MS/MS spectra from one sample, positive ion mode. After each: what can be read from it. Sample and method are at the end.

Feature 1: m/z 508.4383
strong (>30%): 165.091 [C10H13O2+] 427.358 [C29H47O2+]
medium (5-30%): 83.086 [C6H11+] 163.112 [C11H15O+] 177.091 [C11H13O2+] 191.107 [C12H15O2+] 205.123 [C13H17O2+] 445.372
weak (<5%): 81.071 [C6H9+] 151.076 [C9H11O2+]
-> Likely formula C31H54O4 ([M+NH4]+, ion C31H58NO4+). Confidence 0.85. It comes off at 636 s.

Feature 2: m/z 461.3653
strong (>30%): 165.091 [C10H13O2+]
medium (5-30%): 81.071 [C6H9+] 83.086 [C6H11+] 90.977 95.086 [C7H11+] 163.075 [C10H11O2+] 177.055 [C10H9O3+] 205.123 [C13H17O2+] 427.356 445.367
-> Ion formula probably C29H49O4+. A better scan would help confirm this. Confidence 0.90. It comes off at 640 s.
Ranked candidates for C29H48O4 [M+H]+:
13'-carboxy-alpha-tocopherol, Cc1c(C)c2c(c(C)c1O)CCC(C)(CCCC(C)CCCC(C)CCCC(C)C(=O)O)O2 (0.14)
other (0.86)

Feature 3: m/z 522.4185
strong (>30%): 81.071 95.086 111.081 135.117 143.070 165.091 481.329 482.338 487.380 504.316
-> Low-mass fragments fit 135.117 C10H15+, 111.081 C7H11O+, 95.086 C7H11+, 81.071 C6H9+. It comes off at 643 s.

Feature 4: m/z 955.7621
strong (>30%): 657.507 [C39H70NaO6+] 955.759 [C57H104NaO9+ (precursor)]
medium (5-30%): 81.071 [C6H9+] 95.086 [C7H11+] 321.241 [C18H34NaO3+]
weak (<5%): 79.055 [C6H7+] 83.086 [C6H11+] 93.071 [C7H9+] 97.102 [C7H13+] 109.102 [C8H13+]
-> Ion formula probably C57H104NaO9+. It comes off at 636 s.

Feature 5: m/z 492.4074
strong (>30%): 167.071 [C9H11O3+] 429.337 [C28H45O3+]
medium (5-30%): 81.071 [C6H9+] 83.086 [C6H11+] 95.086 [C7H11+] 97.102 [C7H13+] 151.076 [C9H11O2+] 193.086 [C11H13O3+] 207.102 [C12H15O3+] 347.259 [C22H35O3+]
-> Ion formula probably C30H54NO4+. Confidence 0.53. It comes off at 640 s.

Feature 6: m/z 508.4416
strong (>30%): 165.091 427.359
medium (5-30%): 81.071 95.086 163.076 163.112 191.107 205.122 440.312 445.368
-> Low-mass fragments fit 95.086 C7H11+, 81.071 C6H9+. It comes off at 639 s.

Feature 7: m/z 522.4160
strong (>30%): 81.071 [C6H9+] 95.086 [C7H11+] 99.081 [C6H11O+] 109.102 [C8H13+] 135.117 [C10H15+] 165.091 [C10H13O2+] 341.247 391.286 [C24H39O4+] 487.380 [C31H51O4+] 504.316
-> Likely formula C31H52O5 ([M+NH4]+, ion C31H56NO5+). A better scan would help confirm this. Confidence 0.85. It comes off at 639 s.

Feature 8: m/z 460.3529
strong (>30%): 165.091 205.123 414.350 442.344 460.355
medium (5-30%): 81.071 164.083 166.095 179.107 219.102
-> Ion formula probably C29H47O4+. What was isolated is the M+1 isotope of that ion. Confidence 0.55. It comes off at 637 s.

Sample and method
Species: Mus musculus
MS platform: Q Exactive
Preparation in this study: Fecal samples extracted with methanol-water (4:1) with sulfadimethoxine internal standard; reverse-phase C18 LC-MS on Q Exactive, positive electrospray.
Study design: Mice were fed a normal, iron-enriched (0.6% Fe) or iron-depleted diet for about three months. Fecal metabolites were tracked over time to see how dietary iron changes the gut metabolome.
Sample metadata: treatment: normal chow diet (control); material: feces; health: healthy; extract: methanol-water (4:1); method: C18 reverse phase, positive ESI, Q Exactive; time: day 96
Data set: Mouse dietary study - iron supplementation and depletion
